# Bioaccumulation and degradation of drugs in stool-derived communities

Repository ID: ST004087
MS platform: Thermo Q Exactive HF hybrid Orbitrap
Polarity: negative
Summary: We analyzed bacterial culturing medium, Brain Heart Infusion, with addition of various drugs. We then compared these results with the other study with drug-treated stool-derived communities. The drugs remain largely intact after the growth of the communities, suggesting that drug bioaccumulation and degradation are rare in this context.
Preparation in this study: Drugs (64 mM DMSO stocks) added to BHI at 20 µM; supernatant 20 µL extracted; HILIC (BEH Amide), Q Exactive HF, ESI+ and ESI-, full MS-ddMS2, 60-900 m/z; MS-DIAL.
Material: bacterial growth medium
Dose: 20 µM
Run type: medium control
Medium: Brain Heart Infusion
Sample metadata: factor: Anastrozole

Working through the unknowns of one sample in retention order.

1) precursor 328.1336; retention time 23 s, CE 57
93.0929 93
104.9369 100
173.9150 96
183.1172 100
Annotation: Best ion formula, uncertain: C14H22N3O4S-. Another ion of the same compound would help confirm this. Much of the strong signal is not assigned to this ion.

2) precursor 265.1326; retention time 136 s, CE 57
59.1848 17
64.1419 14
96.4015 15
173.4177 17
223.7667 16
229.1557 100 C11H21N2O3-
Annotation: C11H22ClN2O3-; most likely C11H22N2O3 as [M+Cl]-. No structure assigned. Class: Carboxylic acids and derivatives. Another ion of the same compound would help confirm this. Confidence 0.93.

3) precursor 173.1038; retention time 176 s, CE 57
111.0079 4
131.0819 100 C5H11N2O2-
131.1057 2
156.0772 4
173.1039 10 C6H13N4O2- (precursor)
Annotation: Tentatively Arginine, NC(N)=NCCCC(N)C(=O)O (C6H14N4O2, [M-H]-). Class: Carboxylic acids and derivatives. Confidence 0.66.
Candidates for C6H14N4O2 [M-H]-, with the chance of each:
Arginine, NC(N)=NCCCC(N)C(=O)O 0.66
other 0.34

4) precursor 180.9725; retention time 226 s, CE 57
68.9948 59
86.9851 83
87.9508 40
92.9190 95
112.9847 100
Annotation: Likely inorganic or metal-containing ion. Confidence 0.65.
